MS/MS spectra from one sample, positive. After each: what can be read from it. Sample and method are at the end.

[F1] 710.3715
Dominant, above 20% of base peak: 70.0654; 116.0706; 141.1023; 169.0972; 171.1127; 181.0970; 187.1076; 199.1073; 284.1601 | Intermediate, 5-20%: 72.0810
By mass alone: 171.1127 C8H15N2O2+, 169.0972 C8H13N2O2+, 141.1023 C7H13N2O+, 116.0706 C5H10NO2+, 72.0810 C4H10N+, 70.0654 C4H8N+. Retention 78 s.

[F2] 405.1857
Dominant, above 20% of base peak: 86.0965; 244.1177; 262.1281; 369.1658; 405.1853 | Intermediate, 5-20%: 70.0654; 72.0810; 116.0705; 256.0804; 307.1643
C17H29N2O9+; most likely C17H28N2O9 as [M+H]+. No structure assigned. Class: Carboxylic acids and derivatives. Retention 55 s.
Peak assignments: 70.0654: C4H8N+; 72.0810: C4H10N+; 86.0965: C5H12N+; 116.0705: C5H10NO2+; 244.1177: C11H18NO5+ loss of C6H11NO4; 256.0804: C11H14NO6+ loss of C6H15NO3; 262.1281: C11H20NO6+ loss of C6H9NO3; 307.1643: C16H23N2O4+ loss of CH6O5; 369.1658: C17H25N2O7+ loss of 2 H2O; 405.1853: C17H29N2O9+ precursor

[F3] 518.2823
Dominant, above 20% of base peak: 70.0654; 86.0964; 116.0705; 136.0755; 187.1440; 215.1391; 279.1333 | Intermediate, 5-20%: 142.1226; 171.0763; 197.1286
By mass alone: 171.0763 C7H11N2O3+, 142.1226 C8H16NO+, 116.0705 C5H10NO2+, 86.0964 C5H12N+, 70.0654 C4H8N+. Retention 35 s.

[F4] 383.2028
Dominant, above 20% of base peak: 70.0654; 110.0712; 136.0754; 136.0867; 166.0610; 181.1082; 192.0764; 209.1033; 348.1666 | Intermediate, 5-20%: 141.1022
Ion formula probably C16H27N6O5+. Retention 37 s.
Peak assignments: 70.0654: C4H8N+; 110.0712: C5H8N3+; 136.0754: C8H10NO+; 136.0867: C7H10N3+; 141.1022: C7H13N2O+; 166.0610: C7H8N3O2+; 181.1082: C8H13N4O+; 192.0764: C9H10N3O2+ loss of C7H17N3O3; 209.1033: C9H13N4O2+ loss of C7H14N2O3; 348.1666: C16H22N5O4+ loss of H2O + NH3

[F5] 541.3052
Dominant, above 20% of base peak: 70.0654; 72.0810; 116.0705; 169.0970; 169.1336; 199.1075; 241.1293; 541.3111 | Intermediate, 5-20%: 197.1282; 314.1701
By mass alone: 169.1336 C9H17N2O+, 116.0705 C5H10NO2+, 72.0810 C4H10N+, 70.0654 C4H8N+. Candidate ion formulas, none certain: C26H45N4O6S+ (96% of fragment height). Retention 40 s.

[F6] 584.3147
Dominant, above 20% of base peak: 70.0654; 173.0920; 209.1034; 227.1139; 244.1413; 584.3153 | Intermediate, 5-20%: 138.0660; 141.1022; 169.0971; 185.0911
By mass alone: 173.0920 C7H13N2O3+, 169.0971 C8H13N2O2+, 141.1022 C7H13N2O+, 138.0660 C6H8N3O+, 70.0654 C4H8N+. Retention 28 s.

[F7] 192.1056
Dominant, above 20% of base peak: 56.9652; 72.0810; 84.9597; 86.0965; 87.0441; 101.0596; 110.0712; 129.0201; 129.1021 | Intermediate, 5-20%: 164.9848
By mass alone: 129.1021 C6H13N2O+, 101.0596 C5H9O2+, 87.0441 C4H7O2+, 86.0965 C5H12N+, 72.0810 C4H10N+. Retention 35 s.

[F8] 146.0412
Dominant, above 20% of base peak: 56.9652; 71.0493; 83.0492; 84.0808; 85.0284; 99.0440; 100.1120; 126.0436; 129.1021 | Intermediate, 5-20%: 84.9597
By mass alone: 99.0440 C5H7O2+, 85.0284 C4H5O2+, 83.0492 C5H7O+, 71.0493 C4H7O+. Retention 39 s.

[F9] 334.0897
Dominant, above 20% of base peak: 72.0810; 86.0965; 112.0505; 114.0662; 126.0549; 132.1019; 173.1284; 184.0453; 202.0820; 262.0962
By mass alone: 173.1284 C8H17N2O2+, 132.1019 C6H14NO2+, 126.0549 C6H8NO2+, 112.0505 C4H6N3O+, 86.0965 C5H12N+, 72.0810 C4H10N+. Retention 20 s.

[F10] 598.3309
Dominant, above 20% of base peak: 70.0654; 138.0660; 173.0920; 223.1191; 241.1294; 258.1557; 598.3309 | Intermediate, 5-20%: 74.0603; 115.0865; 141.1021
By mass alone: 173.0920 C7H13N2O3+, 141.1021 C7H13N2O+, 138.0660 C6H8N3O+, 115.0865 C5H11N2O+, 74.0603 C3H8NO+, 70.0654 C4H8N+. Retention 29 s.

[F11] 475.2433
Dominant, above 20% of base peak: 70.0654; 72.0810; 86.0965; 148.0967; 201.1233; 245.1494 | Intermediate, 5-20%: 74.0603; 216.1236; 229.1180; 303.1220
By mass alone: 148.0967 C6H14NO3+, 86.0965 C5H12N+, 74.0603 C3H8NO+, 72.0810 C4H10N+, 70.0654 C4H8N+. Candidate ion formulas, none certain: C25H35N2O7+ (96% of fragment height). Retention 62 s.

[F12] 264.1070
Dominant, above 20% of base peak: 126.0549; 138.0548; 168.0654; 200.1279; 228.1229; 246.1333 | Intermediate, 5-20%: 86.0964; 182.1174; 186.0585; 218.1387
C10H18NO7+; most likely C10H17NO7 as [M+H]+. No structure assigned. Retention 22 s.
Possible structures for C10H17NO7 [M+H]+ (probability): CC(=O)NC1C(O)OC(COC(C)=O)C(O)C1O, p=19%; CC(=O)NC1C(O)OC(CO)C(OC(C)=O)C1O, p=16%; CC(=O)OC1C(CO)OC(O)C(N)C1OC(C)=O, p=3%; something else, p=62%
Peak assignments: 86.0964: C5H12N+ loss of C5H6O7; 126.0549: C6H8NO2+ loss of C4H10O5; 138.0548: C7H8NO2+ loss of C3H10O5; 168.0654: C8H10NO3+ loss of C2H8O4

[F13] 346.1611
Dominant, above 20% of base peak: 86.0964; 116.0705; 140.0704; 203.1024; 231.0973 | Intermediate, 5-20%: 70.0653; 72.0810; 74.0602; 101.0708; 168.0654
Likely Thr-Glu-Pro, CC(O)C(N)C(=O)NC(CCC(=O)O)C(=O)N1CCCC1C(=O)O or a close isomer (C14H23N3O7, [M+H]+). Retention 24 s.
Possible structures for C14H23N3O7 [M+H]+ (probability): Thr-Glu-Pro, CC(O)C(N)C(=O)NC(CCC(=O)O)C(=O)N1CCCC1C(=O)O, p=74%; something else, p=26%
Peak assignments: 70.0653: C4H8N+; 72.0810: C4H10N+; 74.0602: C3H8NO+; 86.0964: C5H12N+; 101.0708: C4H9N2O+; 116.0705: C5H10NO2+; 140.0704: C7H10NO2+; 168.0654: C8H10NO3+ loss of C6H14N2O4; 203.1024: C8H15N2O4+ loss of C6H9NO3; 231.0973: C9H15N2O5+ loss of C5H9NO2

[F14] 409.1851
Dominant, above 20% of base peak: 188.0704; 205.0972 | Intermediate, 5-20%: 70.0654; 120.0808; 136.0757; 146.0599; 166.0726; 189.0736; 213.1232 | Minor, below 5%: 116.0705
By mass alone: 136.0757 C8H10NO+, 120.0808 C8H10N+, 70.0654 C4H8N+. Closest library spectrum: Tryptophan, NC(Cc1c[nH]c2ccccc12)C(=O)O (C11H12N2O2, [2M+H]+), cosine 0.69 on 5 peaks; too weak to name it. Retention 47 s.

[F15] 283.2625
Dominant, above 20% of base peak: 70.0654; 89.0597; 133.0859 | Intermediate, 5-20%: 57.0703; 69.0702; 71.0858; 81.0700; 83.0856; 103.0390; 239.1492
By mass alone: 89.0597 C4H9O2+, 83.0856 C6H11+, 81.0700 C6H9+, 71.0858 C5H11+, 70.0654 C4H8N+, 69.0702 C5H9+, 57.0703 C4H9+. Retention 57 s.

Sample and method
Source: Homo sapiens
Mass spectrometer: Q Exactive
Study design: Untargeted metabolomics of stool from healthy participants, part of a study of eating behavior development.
This injection: material: stool; method: C18 RP-UHPLC, Q Exactive, positive mode; extract: ethanol-water (9:1); clinical group: healthy
Data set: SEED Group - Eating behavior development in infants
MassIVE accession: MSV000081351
